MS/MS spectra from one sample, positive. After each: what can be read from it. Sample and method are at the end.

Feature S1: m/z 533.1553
76.040 ... 122 (C2H6NO2+) / 130.050 ... 271 (C5H8NO3+) / 138.057 ... 168 / 162.024 ... 148 (C8H6N2S+•) / 166.050 ... 283 (C8H8NO3+) / 170.029 ... 124 (C3H8NO7+) / 177.033 ... 1000 / 178.037 ... 120 / 179.051 ... 271 (C8H9N3S+•) / 196.043 ... 938 (C9H10NO2S+) / 198.022 ... 434 (C8H8NO3S+) / 210.025 ... 558 (C5H8NO8+) / 231.047 ... 138 / 233.063 ... 125 (C13H13O2S+) / 251.048 ... 422 / 299.070 ... 246 (C12H15N2O5S+) / 306.080 ... 124 / 309.059 ... 147 / 337.051 ... 178 / 354.075 ... 261 (C14H16N3O6S+ loss of C6H13NO5) / 372.093 ... 127 (C15H18NO10+ loss of C5H11N3OS) / 458.125 ... 182
Identity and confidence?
C20H29N4O11S+; most likely C20H28N4O11S as [M+H]+. No structure assigned. (p = 0.80). It comes off at 1.7 min.

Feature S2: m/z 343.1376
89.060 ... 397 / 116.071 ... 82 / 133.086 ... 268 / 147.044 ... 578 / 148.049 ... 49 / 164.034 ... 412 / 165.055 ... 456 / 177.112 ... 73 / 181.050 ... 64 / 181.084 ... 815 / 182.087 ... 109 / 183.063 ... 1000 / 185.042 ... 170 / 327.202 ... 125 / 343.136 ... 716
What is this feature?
Precursor loses C6H10O5 to 181.084. Fragments with one fitting formula: 116.071 C5H10NO2+, 89.060 C4H9O2+. Commonly read as 89.060 (polyethylene glycol unit), though other structures fit. No confident formula. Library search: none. It comes off at 1.7 min.

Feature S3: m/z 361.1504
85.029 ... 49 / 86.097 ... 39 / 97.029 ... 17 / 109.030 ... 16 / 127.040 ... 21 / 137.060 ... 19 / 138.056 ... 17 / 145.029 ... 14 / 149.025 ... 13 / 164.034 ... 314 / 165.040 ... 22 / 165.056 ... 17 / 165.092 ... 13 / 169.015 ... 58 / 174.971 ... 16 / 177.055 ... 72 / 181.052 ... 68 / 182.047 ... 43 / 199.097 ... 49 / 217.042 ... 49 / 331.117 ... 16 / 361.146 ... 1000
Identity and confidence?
Precursor loses C6H10O5 to 199.097. Fragments with one fitting formula: 138.056 C7H8NO2+, 137.060 C8H9O2+, 97.029 C5H5O2+, 86.097 C5H12N+. No confident formula. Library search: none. It comes off at 1.8 min.

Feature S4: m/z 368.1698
85.029 ... 139 (C4H5O2+) / 97.029 ... 79 (C5H5O2+) / 98.975 ... 79 / 105.018 ... 65 (C3H5O4+) / 109.028 ... 89 (C6H5O2+) / 127.039 ... 147 (C6H7O3+) / 128.071 ... 112 (C6H10NO2+) / 130.086 ... 169 (C6H12NO2+) / 143.002 ... 70 / 145.028 ... 362 (C9H5O2+) / 161.012 ... 85 / 177.055 ... 1000 (C10H9O3+ loss of C8H17NO4) / 178.058 ... 91 / 197.012 ... 92 / 207.063 ... 244 / 219.017 ... 301 / 237.028 ... 248 (C10H7NO6+•) / 256.117 ... 83 (C12H18NO5+ loss of C6H8O2) / 274.129 ... 155 (C12H20NO6+ loss of C6H6O) / 323.043 ... 117 / 341.055 ... 110 / 368.170 ... 350 (precursor)
Identity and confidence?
Tentative composition C18H26NO7+. This scan alone may not settle the call. (p = 0.60). It comes off at 1.8 min.

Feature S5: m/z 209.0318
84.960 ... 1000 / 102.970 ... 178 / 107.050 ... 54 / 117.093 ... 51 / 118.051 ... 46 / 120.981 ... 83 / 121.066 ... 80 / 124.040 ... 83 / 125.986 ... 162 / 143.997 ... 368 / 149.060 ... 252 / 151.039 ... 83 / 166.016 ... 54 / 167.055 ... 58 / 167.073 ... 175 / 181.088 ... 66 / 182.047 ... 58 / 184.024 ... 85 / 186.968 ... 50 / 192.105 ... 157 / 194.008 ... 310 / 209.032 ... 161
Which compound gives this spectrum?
Probably not a sample metabolite as such: calcium adduct ion, CaC3H11N3O5+. (p = 0.58). It comes off at 1.8 min.

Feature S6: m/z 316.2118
81.070 ... 56 (C6H9+) / 84.081 ... 59 (C5H10N+) / 86.097 ... 85 (C5H12N+) / 102.091 ... 1000 (C5H12NO+) / 103.095 ... 57 / 115.041 ... 46 / 123.117 ... 216 (C9H15+ loss of C7H15NO5) / 128.108 ... 42 / 159.113 ... 94 / 173.131 ... 49 / 316.212 ... 561 (precursor)
Which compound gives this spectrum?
C16H30NO5+; most likely C16H29NO5 as [M+H]+. No structure assigned. Likely class: Fatty Acyls. (p = 0.90). It comes off at 1.8 min.
Structure candidates for C16H29NO5 [M+H]+, most likely first: COC(=O)CCC(=O)OCCN1C(C)(C)CC(O)CC1(C)C (0.11); CC1(C)CC(OC(=O)CCCC(=O)O)CC(C)(C)N1CCO (in silico) (0.03); COC(=O)CCC(=O)OC1CC(C)(C)N(CCO)C(C)(C)C1 (in silico) (0.03); none of these (0.83)

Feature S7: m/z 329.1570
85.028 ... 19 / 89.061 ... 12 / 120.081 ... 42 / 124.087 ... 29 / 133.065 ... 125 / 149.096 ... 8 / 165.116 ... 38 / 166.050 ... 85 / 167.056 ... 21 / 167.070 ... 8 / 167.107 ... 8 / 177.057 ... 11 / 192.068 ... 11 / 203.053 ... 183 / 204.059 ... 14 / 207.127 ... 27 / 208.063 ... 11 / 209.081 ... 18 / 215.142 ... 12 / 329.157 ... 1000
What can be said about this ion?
Fragments with one fitting formula: 124.087 C6H10N3+, 120.081 C8H10N+, 89.061 C4H9O2+, 85.028 C4H5O2+. Commonly read as 120.081 (phenylalanine immonium), though other structures fit. No confident formula. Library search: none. It comes off at 1.8 min.

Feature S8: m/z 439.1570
81.034 ... 48 (C5H5O+) / 85.029 ... 18 (C4H5O2+) / 97.029 ... 26 (C5H5O2+) / 106.029 ... 129 (C6H4NO+) / 107.033 ... 14 / 109.029 ... 80 (C6H5O2+) / 113.024 ... 39 (C5H5O3+) / 124.039 ... 224 (C6H6NO2+) / 125.043 ... 24 / 127.039 ... 62 (C6H7O3+) / 139.041 ... 61 / 142.088 ... 42 / 171.067 ... 15 / 185.045 ... 38 (C8H9O5+) / 202.063 ... 41 (C12H10O3+•) / 239.055 ... 49 (C11H11O6+) / 250.071 ... 65 / 251.078 ... 15 / 268.082 ... 61 / 277.104 ... 59 (C10H17N2O7+ loss of C6H10O5) / 279.124 ... 29 (C15H19O5+ loss of CH8N2O7) / 439.157 ... 1000 (precursor)
Annotation?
Tentative composition C16H27N2O12+. This ion alone may not settle the call. (p = 0.76). It comes off at 1.8 min.

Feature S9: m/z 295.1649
107.049 ... 47 (C7H7O+ loss of C8H16N2O3) / 133.065 ... 11 (C9H9O+ loss of C6H14N2O3) / 134.060 ... 83 (C8H8NO+ loss of C7H15NO3) / 148.076 ... 39 (C9H10NO+ loss of C6H13NO3) / 176.071 ... 36 (C10H10NO2+ loss of C5H13NO2) / 232.928 ... 17 / 235.144 ... 247 (C13H19N2O2+ loss of C2H4O2) / 236.147 ... 42 / 295.165 ... 1000 (precursor)
Best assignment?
[M+H]+ of C15H22N2O4; a weak lead is H-Tyr-Leu-OH, CC(C)CC(NC(=O)C(N)Cc1ccc(O)cc1)C(=O)O or something close to it. This scan alone may not settle the call. (p = 0.58). It comes off at 1.8 min.
Structure candidates for C15H22N2O4 [M+H]+, most likely first: H-Tyr-Leu-OH, CC(C)CC(NC(=O)C(N)Cc1ccc(O)cc1)C(=O)O (0.05); H-Tyr-Ile-OH, CCC(C)C(NC(=O)C(N)Cc1ccc(O)cc1)C(=O)O (0.05); CCCCC(NC(=O)C(N)Cc1ccc(O)cc1)C(=O)O (0.03); none of these (0.87)

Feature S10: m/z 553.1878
85.029 ... 79 (C4H5O2+) / 145.050 ... 57 (C6H9O4+) / 166.050 ... 780 (C8H8NO3+) / 167.053 ... 82 / 194.045 ... 1000 (C9H8NO4+) / 195.048 ... 117 / 212.055 ... 453 (C9H10NO5+) / 213.059 ... 50
Best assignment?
[M+NH4]+ of C21H29NO15; a weak lead is DIBOA dihexose, COc1ccc2c(c1)OC(OC1OC(CO)C(O)C(OC3OC(CO)C(O)C(O)C3O)C1O)C(=O)N2O or something close to it. (p = 0.53). It comes off at 1.8 min.
Structure candidates for C21H29NO15 [M+NH4]+, most likely first: DIBOA dihexose, COc1ccc2c(c1)OC(OC1OC(CO)C(O)C(OC3OC(CO)C(O)C(O)C3O)C1O)C(=O)N2O (0.26); COc1ccc2c(c1)OC(OC1OC(CO)C(O)C(O)C1O)C(=O)N2OC1OC(CO)C(O)C(O)C1O (0.13); COc1ccc2c(c1)OC(OC1OC(COC3OC(CO)C(O)C(O)C3O)C(O)C(O)C1O)C(=O)N2O (in silico) (0.05); COc1ccc2c(c1)OC(OC1OC(CO)C(OC3OC(CO)C(O)C(O)C3O)C(O)C1O)C(=O)N2O (in silico) (0.03); DIMBOA + O-Hex-Hex, COc1ccc2c(c1)OC(OC1OC(CO)C(O)C(O)C1OC1OC(CO)C(O)C(O)C1O)C(=O)N2O (in silico) (0.03); none of these (0.50)

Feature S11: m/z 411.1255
85.029 ... 14 (C4H5O2+) / 219.020 ... 14 / 249.078 ... 33 / 249.113 ... 40 (C14H17O4+ loss of C3H7NaO6) / 250.071 ... 21 / 251.089 ... 261 (C11H16NaO5+ loss of C6H8O5) / 295.165 ... 68 / 384.066 ... 32 / 411.125 ... 1000 (precursor)
Identity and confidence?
Tentative composition C17H24NaO10+. This scan alone may not settle the call. (p = 0.73). It comes off at 1.8 min.

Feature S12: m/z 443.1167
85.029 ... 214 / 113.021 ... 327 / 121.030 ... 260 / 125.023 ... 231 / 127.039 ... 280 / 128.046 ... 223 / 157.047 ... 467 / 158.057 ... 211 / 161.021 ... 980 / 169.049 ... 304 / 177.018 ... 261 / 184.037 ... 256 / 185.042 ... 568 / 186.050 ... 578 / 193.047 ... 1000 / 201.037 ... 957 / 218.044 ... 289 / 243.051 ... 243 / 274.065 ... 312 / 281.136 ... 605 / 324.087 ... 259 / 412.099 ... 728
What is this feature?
Fragments with one fitting formula: 85.029 C4H5O2+. No confident formula. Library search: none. It comes off at 1.8 min.

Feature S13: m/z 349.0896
84.961 ... 369 / 90.977 ... 96 / 98.097 ... 99 / 112.113 ... 248 / 116.072 ... 97 / 125.089 ... 94 / 125.096 ... 438 (C8H13O+) / 129.139 ... 498 / 147.045 ... 122 / 153.091 ... 399 (C9H13O2+ loss of C6H5NaO6) / 155.120 ... 275 / 169.135 ... 118 / 171.102 ... 1000 (C9H15O3+ loss of C6H3NaO5) / 185.042 ... 768 (C6H10NaO5+ loss of C9H8O3) / 187.039 ... 548 (C11H7O3+ loss of C4H11NaO5) / 188.042 ... 97 / 189.055 ... 234 (C11H9O3+ loss of C4H9NaO5) / 204.105 ... 250 / 275.180 ... 243 / 282.909 ... 93 / 296.011 ... 97 / 349.089 ... 463 (precursor)
Identity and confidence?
C15H18NaO8+; most likely C15H18O8 as [M+Na]+. No structure assigned. (p = 0.75). It comes off at 1.8 min.

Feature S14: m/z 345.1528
85.029 ... 196 (C4H5O2+) / 86.097 ... 48 / 89.060 ... 152 (C4H9O2+) / 107.050 ... 44 (C7H7O+) / 121.065 ... 211 (C8H9O+) / 127.041 ... 52 / 133.086 ... 113 (C6H13O3+) / 145.050 ... 105 (C6H9O4+) / 147.046 ... 47 / 149.062 ... 45 / 165.055 ... 79 (C9H9O3+ loss of C5H17NaO5) / 183.066 ... 43 (C9H11O4+ loss of C5H15NaO4) / 183.099 ... 1000 (C8H16NaO3+ loss of C6H10O5) / 184.102 ... 108 / 185.042 ... 286 (C6H10NaO5+ loss of C8H16O3) / 187.111 ... 55 / 327.208 ... 53 / 345.152 ... 975 (precursor)
What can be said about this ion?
C14H26NaO8+; most likely C14H26O8 as [M+Na]+. No structure assigned. (p = 0.71). It comes off at 1.8 min.

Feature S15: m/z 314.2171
86.097 ... 161 / 87.045 ... 56 (C4H7O2+) / 88.076 ... 48 / 89.060 ... 1000 (C4H9O2+) / 89.108 ... 121 / 102.092 ... 52 / 133.086 ... 874 (C6H13O3+ loss of C7H19NO4) / 177.114 ... 98 / 185.167 ... 94 / 206.073 ... 81 / 224.083 ... 49 / 232.931 ... 101 / 250.942 ... 42 / 251.141 ... 40 / 297.190 ... 350 (C13H29O7+ loss of NH3)
What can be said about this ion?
Tentatively hexaethylene glycol monomethyl ether, COCCOCCOCCOCCOCCOCCO (C13H28O7, [M+NH4]+). (p = 0.51). It comes off at 1.9 min.
Structure candidates for C13H28O7 [M+NH4]+, most likely first: hexaethylene glycol monomethyl ether, COCCOCCOCCOCCOCCOCCO (0.51); OCCCOCCOCCOCCOCCOCCO (0.10); none of these (0.39)

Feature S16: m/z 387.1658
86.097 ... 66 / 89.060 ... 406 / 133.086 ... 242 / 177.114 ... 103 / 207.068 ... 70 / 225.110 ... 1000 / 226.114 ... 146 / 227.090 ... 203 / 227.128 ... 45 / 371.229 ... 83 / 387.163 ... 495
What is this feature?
Fragments with one fitting formula: 89.060 C4H9O2+, 86.097 C5H12N+. Commonly read as 89.060 (polyethylene glycol unit), though other structures fit. No confident formula. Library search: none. It comes off at 1.9 min.

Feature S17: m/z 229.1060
81.034 ... 319 (C5H5O+ loss of C4H13NaO4) / 85.029 ... 354 (C4H5O2+ loss of C5H13NaO3) / 85.066 ... 68 (C5H9O+ loss of C4H9NaO4) / 87.008 ... 197 (C3H3O3+ loss of C6H15NaO2) / 95.049 ... 143 (C6H7O+ loss of C3H11NaO4) / 97.028 ... 182 (C5H5O2+ loss of C4H13NaO3) / 99.044 ... 377 (C5H7O2+ loss of C4H11NaO3) / 109.029 ... 219 (C6H5O2+ loss of C3H13NaO3) / 109.066 ... 114 / 110.061 ... 105 / 127.039 ... 295 (C6H7O3+ loss of C3H11NaO2) / 138.055 ... 137 / 139.060 ... 83 (C4H11O5+ loss of C5H7Na) / 140.061 ... 70 / 145.030 ... 76 / 153.093 ... 78 / 157.085 ... 69 (C8H13O3+ loss of CH5NaO2) / 166.052 ... 116 / 167.055 ... 75 / 168.055 ... 223 / 169.124 ... 68 / 229.105 ... 1000 (precursor)
Annotation?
Tentative composition C9H18NaO5+. This ion alone may not settle the call. (p = 0.61). It comes off at 1.9 min.

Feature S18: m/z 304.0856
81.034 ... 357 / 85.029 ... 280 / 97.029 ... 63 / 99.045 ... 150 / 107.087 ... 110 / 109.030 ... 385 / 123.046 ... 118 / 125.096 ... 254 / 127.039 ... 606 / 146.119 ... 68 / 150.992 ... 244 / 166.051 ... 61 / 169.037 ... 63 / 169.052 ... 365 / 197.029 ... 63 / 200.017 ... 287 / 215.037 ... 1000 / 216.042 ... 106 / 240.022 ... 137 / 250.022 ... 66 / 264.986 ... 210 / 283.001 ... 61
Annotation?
Fragments with one fitting formula: 125.096 C8H13O+, 85.029 C4H5O2+, 81.034 C5H5O+. No confident formula. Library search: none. It comes off at 1.9 min.

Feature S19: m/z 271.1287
110.060 ... 65 (C6H8NO+ loss of C6H11NO4) / 138.055 ... 321 (C7H8NO2+ loss of C5H11NO3) / 166.050 ... 1000 (C8H8NO3+ loss of C4H11NO2) / 167.053 ... 108 / 194.045 ... 173 (C9H8NO4+ loss of C3H11NO) / 226.071 ... 112 (C10H12NO5+ loss of C2H7N)
Identity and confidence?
Tentative composition C12H19N2O5+. (p = 0.52). It comes off at 1.9 min.
Structure candidates for C12H15NO5 [M+NH4]+, most likely first: CCOC1Oc2cc(OC)ccc2N(OC)C1=O (in silico) (0.11); none of these (0.89)

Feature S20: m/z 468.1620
110.060 ... 67 (C6H8NO+) / 111.044 ... 66 (C6H7O2+) / 138.055 ... 375 (C7H8NO2+) / 153.055 ... 56 (C8H9O3+) / 157.050 ... 107 (C7H9O4+) / 166.050 ... 1000 (C8H8NO3+) / 167.053 ... 91 / 171.065 ... 397 (C8H11O4+) / 194.045 ... 205 (C9H8NO4+) / 226.071 ... 369 (C10H12NO5+) / 227.074 ... 52
Best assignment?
Tentatively HDMBOA, COc1ccc2c(c1)OC(O)C(=O)N2OC (C10H11NO5, [2M+NH4]+). This ion alone may not settle the call. (p = 0.58). It comes off at 1.9 min.

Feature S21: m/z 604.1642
185.042 ... 326 (C6H10NaO5+) / 217.047 ... 77 (C10H10NaO4+) / 218.042 ... 43 (C9H9NNaO4+) / 248.053 ... 415 (C10H11NNaO5+) / 249.056 ... 51 / 379.100 ... 1000 (C16H20NaO9+) / 380.098 ... 608 / 381.100 ... 77
Best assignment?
C26H31NNaO14+; most likely C26H31NO14 as [M+Na]+. No structure assigned. (p = 0.76). It comes off at 1.9 min.

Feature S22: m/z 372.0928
89.060 ... 45 (C4H9O2+) / 119.049 ... 67 (C8H7O+) / 147.044 ... 1000 (C9H7O2+) / 148.047 ... 120 / 159.102 ... 41 / 166.050 ... 143 (C8H8NO3+) / 177.055 ... 275 (C10H9O3+ loss of C5H9NO7) / 194.045 ... 151 (C9H8NO4+ loss of C6H10O6) / 195.065 ... 127 (C10H11O4+ loss of C5H7NO6)
Best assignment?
Tentative composition C15H18NO10+. (p = 0.52). It comes off at 1.9 min.
Structure candidates for C15H14O10 [M+NH4]+, most likely first: O=C(O)CC(O)(C(=O)O)C(OC(=O)C=Cc1ccc(O)cc1)C(=O)O (0.30); none of these (0.70)

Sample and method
Source: Zea mays
Mass spectrometer: Q-Exactive
Preparation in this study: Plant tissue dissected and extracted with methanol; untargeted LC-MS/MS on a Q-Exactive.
Treatment: untreated control
Material: corn plant tissue
Extract: methanol
Study: Corn-Bacillus Interaction V
Repository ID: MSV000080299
